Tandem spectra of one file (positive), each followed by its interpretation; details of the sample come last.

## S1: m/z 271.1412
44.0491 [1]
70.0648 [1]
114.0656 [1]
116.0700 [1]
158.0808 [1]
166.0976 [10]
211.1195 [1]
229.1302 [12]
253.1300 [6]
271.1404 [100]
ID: Ion C11H19N4O4+, likely [M+H]+ of C11H18N4O4; structure open. Retention 686 s.

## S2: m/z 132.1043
41.0380 [8] (C3H5+ loss of C3H9NO2)
43.0538 [68] (C3H7+ loss of C3H7NO2)
44.0491 [100] (C2H6N+ loss of C4H8O2)
55.0535 [24] (C4H7+ loss of C2H7NO2)
58.0649 [13] (C3H8N+ loss of C3H6O2)
59.0727 [15]
60.0555 [9]
73.0653 [9] (C4H9O+ loss of C2H5NO)
86.0958 [74] (C5H12N+ loss of CH2O2)
132.1016 [4] (precursor)
ID: Ion C6H14NO2+, likely [M+H]+ of C6H13NO2; structure open. Retention 699 s.
Possible structures for C6H13NO2 [M+H]+ (probability): Leucine, CC(C)CC(N)C(=O)O, p=0.23; Isoleucine, CCC(C)C(N)C(=O)O, p=0.06; Norleucine, CCCCC(N)C(=O)O, p=0.04; something else, p=0.67

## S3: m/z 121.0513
43.0283 [2]
52.0176 [4] (C3H2N+ loss of C2H3N3)
61.0392 [5]
67.0287 [10] (C3H3N2+ loss of C2H2N2)
94.0398 [46] (C4H4N3+ loss of HCN)
121.0508 [100] (precursor)
ID: Tentatively Purine, c1ncc2nc[nH]c2n1 (C5H4N4, [M+H]+). Retention 707 s.
Possible structures for C5H4N4 [M+H]+ (probability): Purine, c1ncc2nc[nH]c2n1, p=0.68; 2-(1H-azirin-2-yl)-1,3,5-triazine, C1=C(c2ncncn2)N1, p=0.11; 2,4,7,8-tetrazabicyclo[4.2.1]nona-1(8),2,4,6(9)-tetraene, C1=NC=Nc2cc1[nH]n2, p=0.04; 1H-pyrrolo[2,3-d]imidazol-5-imine, N=C1C=c2[nH]cnc2=N1, p=0.04; something else, p=0.13

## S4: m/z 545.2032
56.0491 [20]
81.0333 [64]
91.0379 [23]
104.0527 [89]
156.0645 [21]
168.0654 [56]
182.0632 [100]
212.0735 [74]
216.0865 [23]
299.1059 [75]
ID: By mass alone: 168.0654 C8H10NO3+, 81.0333 C5H5O+, 56.0491 C3H6N+. Retention 749 s.

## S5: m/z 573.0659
202.0475 [3]
241.0388 [28]
245.0522 [8]
289.0417 [6]
324.0589 [2]
352.0526 [6]
486.0681 [8] (C16H20N7O5S3+ loss of C2HNO3)
501.0775 [4] (C16H21N8O5S3+ loss of C2O3)
529.0729 [23] (C17H21N8O6S3+ loss of CO2)
573.0629 [100] (precursor)
ID: Ion formula probably C18H21N8O8S3+. Retention 777 s.

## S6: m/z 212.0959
41.0382 [48] (C3H5+)
44.0492 [14] (C2H6N+)
45.0332 [17] (C2H5O+)
46.0648 [8] (C2H8N+)
58.0650 [100] (C3H8N+ dimethyliminium)
59.0488 [8] (C3H7O+)
70.0647 [4]
72.0806 [22] (C4H10N+)
88.0756 [13] (C4H10NO+)
123.0110 [4]
ID: Likely C[N+](C)(CCO)CCCS(=O)(=O)[O-] (C7H18NO4S, [M]+). Retention 785 s.
Possible structures for C7H17NO4S [M]+ (probability): C[N+](C)(CCO)CCCS(=O)(=O)[O-], p=0.81; something else, p=0.19

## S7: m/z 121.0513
40.0174 [1]
43.0280 [1]
52.0178 [3] (C3H2N+ loss of C2H3N3)
67.0286 [12] (C3H3N2+ loss of C2H2N2)
94.0395 [52] (C4H4N3+ loss of HCN)
121.0505 [100] (precursor)
ID: Likely Purine, c1ncc2nc[nH]c2n1 (C5H4N4, [M+H]+). Retention 805 s.
Possible structures for C5H4N4 [M+H]+ (probability): Purine, c1ncc2nc[nH]c2n1, p=0.86; something else, p=0.14

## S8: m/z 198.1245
41.0381 [58] (C3H5+)
42.0335 [7] (C2H4N+)
54.0334 [6] (C3H4N+)
58.0646 [6] (C3H8N+)
60.0806 [25] (C3H10N+ protonated trimethylamine)
67.0415 [11]
68.0493 [98] (C4H6N+)
82.0518 [6]
95.0601 [100] (C5H7N2+)
111.0557 [5] (C5H7N2O+ loss of C4H9NO)
ID: Likely Hercynine, C[N+](C)(C)C(Cc1cnc[nH]1)C(=O)[O-] (C9H15N3O2, [M+H]+). Class: Carboxylic acids and derivatives. Retention 813 s.
Possible structures for C9H15N3O2 [M+H]+ (probability): Hercynine, C[N+](C)(C)C(Cc1cnc[nH]1)C(=O)[O-], p=0.77; something else, p=0.23

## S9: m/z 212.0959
41.0382 [49] (C3H5+)
44.0491 [12] (C2H6N+)
45.0330 [19] (C2H5O+)
46.0645 [8] (C2H8N+)
58.0649 [100] (C3H8N+ dimethyliminium)
59.0487 [7] (C3H7O+)
70.0646 [4]
72.0804 [22] (C4H10N+)
88.0755 [13] (C4H10NO+)
123.0107 [4] (C3H7O3S+ loss of C4H11NO)
ID: Likely C[N+](C)(CCO)CCCS(=O)(=O)[O-] (C7H18NO4S, [M]+). Retention 815 s.
Possible structures for C7H17NO4S [M]+ (probability): C[N+](C)(CCO)CCCS(=O)(=O)[O-], p=0.81; something else, p=0.19

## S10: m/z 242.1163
60.0806 [9] (C3H10N+)
86.0961 [25] (C5H12N+)
104.1068 [100] (C5H14NO+)
124.9994 [39] (C2H6O4P+)
166.0625 [7] (C5H13NO3P+ loss of C3H8O2)
184.0731 [26] (C5H15NO4P+ loss of C3H6O)
ID: Ion C8H21NO5P+, likely [M+H]+ of C8H20NO5P; structure open. Retention 836 s.
Possible structures (probability): C[N+](C)(C)CCOP(=O)(O)OCCCO as [M+H]+, p=0.17; CC(O)COP(=O)([O-])OCC[N+](C)(C)C as [M+H]+ (in silico), p=0.10; CC(CO)OP(=O)([O-])OCC[N+](C)(C)C as [M+H]+ (in silico), p=0.05; something else, p=0.68

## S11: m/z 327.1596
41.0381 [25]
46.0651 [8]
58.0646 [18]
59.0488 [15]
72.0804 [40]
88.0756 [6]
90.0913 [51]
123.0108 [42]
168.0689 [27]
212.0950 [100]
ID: Formula candidates: C12H27N2O6S+, score 0.78. If right, neutral C12H26N2O6S, [M+H]+. If C12H27N2O6S+: fragment formulas: 212.0950 C7H18NO4S+, 168.0689 C5H14NO3S+, 123.0108 C3H7O3S+, 90.0913 C4H12NO+, 88.0756 C4H10NO+, 72.0804 C4H10N+, 59.0488 C3H7O+, 58.0646 C3H8N+, 46.0651 C2H8N+, 41.0381 C3H5+. Retention 854 s.

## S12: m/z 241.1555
42.0336 [5] (C2H4N+)
43.0543 [3]
58.0646 [100] (C3H8N+)
70.0650 [20] (C4H8N+)
81.0336 [6] (C5H5O+)
84.0804 [26] (C5H10N+)
98.0959 [3]
110.0682 [3]
125.0005 [3]
196.9633 [3]
ID: Ion formula C12H21N2O3+; adduct and structure open. Retention 857 s.
Possible structures (probability): N,N-dimethyl-prolyl-proline, C[N+]1(C)CCCC1C(=O)N1CCCC1C(=O)O as [M]+, p=0.30; CN(C)CC1(C(=O)N2CCCC2C(=O)O)CC1 as [M+H]+ (in silico), p=0.03; CN(C)CCC=CC(=O)N1CCCC1C(=O)O as [M+H]+ (in silico), p=0.03; something else, p=0.64

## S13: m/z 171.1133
43.0164 [3]
56.0485 [3]
57.0569 [5]
84.0808 [5] (C5H10N+ loss of C3H5NO2)
85.0751 [8] (C4H9N2+ loss of C4H6O2)
108.0805 [16] (C7H10N+ loss of CH5NO2)
125.1070 [100] (C7H13N2+ loss of CH2O2)
154.0852 [14] (C8H12NO2+ loss of NH3)
156.0898 [2]
171.1130 [38] (precursor)
ID: Ion C8H15N2O2+, likely [M+H]+ of C8H14N2O2; structure open. Retention 860 s.

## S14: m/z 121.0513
43.0286 [1]
52.0182 [4] (C3H2N+ loss of C2H3N3)
67.0291 [13] (C3H3N2+ loss of C2H2N2)
94.0396 [46] (C4H4N3+ loss of HCN)
121.0507 [100] (precursor)
ID: Likely Purine, c1ncc2nc[nH]c2n1 (C5H4N4, [M+H]+). Retention 863 s.
Possible structures for C5H4N4 [M+H]+ (probability): Purine, c1ncc2nc[nH]c2n1, p=0.86; something else, p=0.14

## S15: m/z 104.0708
43.0164 [3]
45.0318 [3]
57.0333 [51] (C3H5O+ loss of CH5NO)
58.0652 [30] (C3H8N+ loss of CH2O2)
60.0799 [25] (C3H10N+ loss of CO2)
72.0442 [6] (C3H6NO+ loss of CH4O)
86.0597 [100] (C4H8NO+ loss of H2O)
87.0439 [6] (C4H7O2+ loss of NH3)
104.0697 [31] (precursor)
ID: Tentatively 3-aminoisobutanoic acid, CC(CN)C(=O)O or a related isomer (C4H9NO2, [M+H]+). Retention 886 s.
Possible structures for C4H9NO2 [M+H]+ (probability): 3-aminoisobutanoic acid, CC(CN)C(=O)O, p=0.39; something else, p=0.61

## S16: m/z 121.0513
43.0285 [2]
52.0176 [3] (C3H2N+ loss of C2H3N3)
67.0289 [11] (C3H3N2+ loss of C2H2N2)
94.0398 [43] (C4H4N3+ loss of HCN)
121.0508 [100] (precursor)
ID: Likely Purine, c1ncc2nc[nH]c2n1 (C5H4N4, [M+H]+). Retention 892 s.
Possible structures for C5H4N4 [M+H]+ (probability): Purine, c1ncc2nc[nH]c2n1, p=0.86; something else, p=0.14

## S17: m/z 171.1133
56.0493 [2]
57.0580 [3]
58.0647 [3]
84.0791 [3]
97.0752 [4] (C5H9N2+ loss of C3H6O2)
108.0809 [36] (C7H10N+ loss of CH5NO2)
125.1072 [100] (C7H13N2+ loss of CH2O2)
128.0676 [3]
154.0866 [19] (C8H12NO2+ loss of NH3)
171.1132 [36] (precursor)
ID: Ion C8H15N2O2+, likely [M+H]+ of C8H14N2O2; structure open. Retention 900 s.

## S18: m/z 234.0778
112.0732 [16] (C4H11NNaO+)
144.9930 [68] (C3H6NaO3S+ loss of C4H11NO)
234.0771 [100] (precursor)
ID: Ion C7H17NNaO4S+, likely [M+Na]+ of C7H17NO4S; structure open. Retention 901 s.
Possible structures for C7H17NO4S [M+Na]+ (probability): C[N+](C)(CCO)CCCS(=O)(=O)[O-], p=0.54; something else, p=0.46

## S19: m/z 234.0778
112.0730 [15] (C4H11NNaO+)
144.9928 [60] (C3H6NaO3S+ loss of C4H11NO)
234.0769 [100] (precursor)
ID: Ion C7H17NNaO4S+, likely [M+Na]+ of C7H17NO4S; structure open. Retention 906 s.
Possible structures for C7H17NO4S [M+Na]+ (probability): C[N+](C)(CCO)CCCS(=O)(=O)[O-], p=0.54; something else, p=0.46

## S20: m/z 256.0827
41.0381 [6] (C3H5+)
43.0177 [10] (C2H3O+)
45.0330 [10] (C2H5O+)
55.0174 [10] (C3H3O+)
57.0334 [21] (C3H5O+)
69.0333 [7] (C4H5O+)
71.0125 [8] (C3H3O2+)
78.0334 [18] (C5H4N+)
80.0492 [19] (C5H6N+)
124.0391 [100] (C6H6NO2+)
ID: Likely ribosylnicotinic acid, O=C([O-])c1ccc[n+](C2OC(CO)C(O)C2O)c1 (C11H14NO6, [M]+). Retention 911 s.
Possible structures (probability): ribosylnicotinic acid, O=C([O-])c1ccc[n+](C2OC(CO)C(O)C2O)c1 as [M]+, p=0.79; O=C([O-])c1ccc[n+](C2OCC(O)C(O)C2O)c1 as [M+H]+, p=0.04; something else, p=0.17

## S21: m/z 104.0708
44.0495 [12] (C2H6N+ loss of C2H4O2)
45.0339 [15] (C2H5O+ loss of C2H5NO)
45.0566 [3]
57.0333 [70] (C3H5O+ loss of CH5NO)
58.0630 [3]
60.0797 [8] (C3H10N+ loss of CO2)
75.0430 [11] (C3H7O2+ loss of CH3N)
77.0122 [3]
86.0600 [100] (C4H8NO+ loss of H2O)
104.0704 [25] (precursor)
ID: Tentatively 3-aminoisobutanoic acid, CC(CN)C(=O)O or a related isomer (C4H9NO2, [M+H]+). Retention 918 s.
Possible structures for C4H9NO2 [M+H]+ (probability): 3-aminoisobutanoic acid, CC(CN)C(=O)O, p=0.38; something else, p=0.62

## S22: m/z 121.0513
43.0286 [1]
52.0178 [3] (C3H2N+ loss of C2H3N3)
67.0287 [11] (C3H3N2+ loss of C2H2N2)
94.0397 [45] (C4H4N3+ loss of HCN)
121.0508 [100] (precursor)
ID: Likely Purine, c1ncc2nc[nH]c2n1 (C5H4N4, [M+H]+). Retention 922 s.
Possible structures for C5H4N4 [M+H]+ (probability): Purine, c1ncc2nc[nH]c2n1, p=0.86; something else, p=0.14

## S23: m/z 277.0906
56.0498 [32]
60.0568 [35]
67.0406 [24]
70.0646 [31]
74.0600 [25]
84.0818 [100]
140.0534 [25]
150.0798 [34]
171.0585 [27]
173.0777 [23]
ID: By mass alone: 74.0600 C3H8NO+, 70.0646 C4H8N+, 56.0498 C3H6N+. Often a marker: 70.0646 (proline immonium); isomers are possible. Retention 927 s.

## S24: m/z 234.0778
112.0732 [15] (C4H11NNaO+)
144.9928 [61] (C3H6NaO3S+ loss of C4H11NO)
234.0769 [100] (precursor)
ID: Ion C7H17NNaO4S+, likely [M+Na]+ of C7H17NO4S; structure open. Class: Organic sulfonic acids and derivatives. Retention 932 s.
Possible structures for C7H17NO4S [M+Na]+ (probability): C[N+](C)(CCO)CCCS(=O)(=O)[O-], p=0.54; something else, p=0.46

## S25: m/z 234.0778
85.0270 [3]
112.0728 [22] (C4H11NNaO+)
144.9926 [100] (C3H6NaO3S+ loss of C4H11NO)
234.0760 [14] (precursor)
ID: Ion C7H17NNaO4S+, likely [M+Na]+ of C7H17NO4S; structure open. Retention 937 s.
Possible structures for C7H17NO4S [M+Na]+ (probability): C[N+](C)(CCO)CCCS(=O)(=O)[O-], p=0.50; something else, p=0.50

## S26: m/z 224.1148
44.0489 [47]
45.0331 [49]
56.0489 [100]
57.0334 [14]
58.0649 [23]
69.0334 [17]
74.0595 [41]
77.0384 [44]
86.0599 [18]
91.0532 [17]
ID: By mass alone: 86.0599 C4H8NO+, 77.0384 C6H5+, 74.0595 C3H8NO+, 58.0649 C3H8N+, 57.0334 C3H5O+, 56.0489 C3H6N+, 45.0331 C2H5O+, 44.0489 C2H6N+. Formula candidates: C9H22NOS2+, score 0.09. Retention 949 s.

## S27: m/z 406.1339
84.0799 [8] (C5H10N+)
97.0267 [6] (C3H6NaO2+)
112.0505 [7]
185.0397 [7]
203.0516 [80] (C6H12NaO6+)
208.0589 [9]
226.0679 [74] (C8H13NNaO5+)
244.0778 [67] (C8H15NNaO6+)
388.1176 [13]
406.1306 [100] (precursor)
ID: Tentatively Gal.beta.1-4GlcNAc, CC(=O)NC1C(O)OC(CO)C(OC2OC(CO)C(O)C(O)C2O)C1O or a related isomer (C14H25NO11, [M+Na]+). Retention 953 s.
Possible structures for C14H25NO11 [M+Na]+ (probability): Glycan Lacto-N-biose, CC(=O)NC1C(O)OC(CO)C(O)C1OC1OC(CO)C(O)C(O)C1O, p=0.17; CC(=O)NC1C(CO)OC(O)C(O)C1OC1OC(CO)C(O)C(O)C1O, p=0.08; CC(=O)NC1C(O)OC(CO)C(O)C1OC1(CO)OC(CO)C(O)C1O, p=0.07; GlcNAcbeta1-3Galbeta, CC(=O)NC1C(OC2C(O)C(O)OC(CO)C2O)OC(CO)C(O)C1O, p=0.05; Gal.beta.1-4GlcNAc, CC(=O)NC1C(O)OC(CO)C(OC2OC(CO)C(O)C(O)C2O)C1O, p=0.04; something else, p=0.59

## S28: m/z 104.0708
44.0499 [4] (C2H6N+ loss of C2H4O2)
45.0341 [7] (C2H5O+ loss of C2H5NO)
57.0331 [64] (C3H5O+ loss of CH5NO)
58.0642 [9] (C3H8N+ loss of CH2O2)
60.0798 [9] (C3H10N+ loss of CO2)
64.0142 [3]
75.0437 [11] (C3H7O2+ loss of CH3N)
86.0593 [100] (C4H8NO+ loss of H2O)
104.0709 [35] (precursor)
ID: Tentatively 3-aminoisobutanoic acid, CC(CN)C(=O)O or a related isomer (C4H9NO2, [M+H]+). Retention 960 s.
Possible structures for C4H9NO2 [M+H]+ (probability): 3-aminoisobutanoic acid, CC(CN)C(=O)O, p=0.39; something else, p=0.61

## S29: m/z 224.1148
44.0492 [23] (C2H6N+)
62.0599 [23] (C2H8NO+)
74.0599 [100] (C3H8NO+)
86.0599 [76] (C4H8NO+)
97.0282 [18] (C5H5O2+)
128.0706 [15] (C6H10NO2+ loss of C2H8O4)
140.0706 [31] (C7H10NO2+ loss of CH8O4)
158.0810 [14] (C7H12NO3+ loss of CH6O3)
188.0917 [53] (C8H14NO4+ loss of 2 H2O)
206.1023 [44] (C8H16NO5+ loss of H2O)
ID: Ion C8H18NO6+, likely [M+H]+ of C8H17NO6; structure open. Retention 979 s.

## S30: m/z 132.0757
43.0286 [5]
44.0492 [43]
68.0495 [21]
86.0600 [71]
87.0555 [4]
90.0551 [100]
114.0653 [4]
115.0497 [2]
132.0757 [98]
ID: By mass alone: 90.0551 C3H8NO2+, 86.0600 C4H8NO+, 44.0492 C2H6N+. Retention 985 s.

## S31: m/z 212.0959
41.0381 [15] (C3H5+)
45.0329 [4] (C2H5O+)
46.0644 [5] (C2H8N+)
58.0646 [11] (C3H8N+)
59.0489 [9] (C3H7O+)
72.0805 [26] (C4H10N+)
90.0909 [39] (C4H12NO+)
123.0106 [37] (C3H7O3S+ loss of C4H11NO)
168.0685 [16] (C5H14NO3S+ loss of C2H4O)
212.0949 [100] (precursor)
ID: Ion formula C7H18NO4S+; adduct and structure open. Retention 999 s.
Possible structures for C7H17NO4S [M+H]+ (probability): C[N+](C)(CCO)CCCS(=O)(=O)[O-], p=0.30; something else, p=0.70

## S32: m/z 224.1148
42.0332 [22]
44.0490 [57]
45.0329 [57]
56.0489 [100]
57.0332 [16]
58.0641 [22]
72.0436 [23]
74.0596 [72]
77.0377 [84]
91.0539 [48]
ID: By mass alone: 91.0539 C7H7+, 74.0596 C3H8NO+, 57.0332 C3H5O+, 56.0489 C3H6N+, 45.0329 C2H5O+, 44.0490 C2H6N+, 42.0332 C2H4N+. Often a marker: 91.0539 (benzyl or tropylium); isomers are possible. Retention 1011 s.

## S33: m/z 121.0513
52.0177 [4] (C3H2N+ loss of C2H3N3)
67.0286 [13] (C3H3N2+ loss of C2H2N2)
94.0395 [50] (C4H4N3+ loss of HCN)
121.0506 [100] (precursor)
ID: Likely Purine, c1ncc2nc[nH]c2n1 (C5H4N4, [M+H]+). Retention 1013 s.
Possible structures for C5H4N4 [M+H]+ (probability): Purine, c1ncc2nc[nH]c2n1, p=0.86; something else, p=0.14

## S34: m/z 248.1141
41.0379 [34] (C3H5+)
43.0174 [100] (C2H3O+)
45.0333 [89] (C2H5O+)
69.0330 [61] (C4H5O+)
70.0649 [85] (C4H8N+)
81.0326 [22] (C5H5O+)
84.0801 [18] (C5H10N+)
86.0602 [40] (C4H8NO+)
87.0438 [76] (C4H7O2+)
98.0594 [34] (C5H8NO+)
ID: Ion formula probably C10H18NO6+. Retention 1062 s.

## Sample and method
Species: Mus musculus
Acquired on: Agilent 6545 series quadrupole
Mouse group: B
Strain: C57BL/6
Time: day 7
Material: feces
Dataset: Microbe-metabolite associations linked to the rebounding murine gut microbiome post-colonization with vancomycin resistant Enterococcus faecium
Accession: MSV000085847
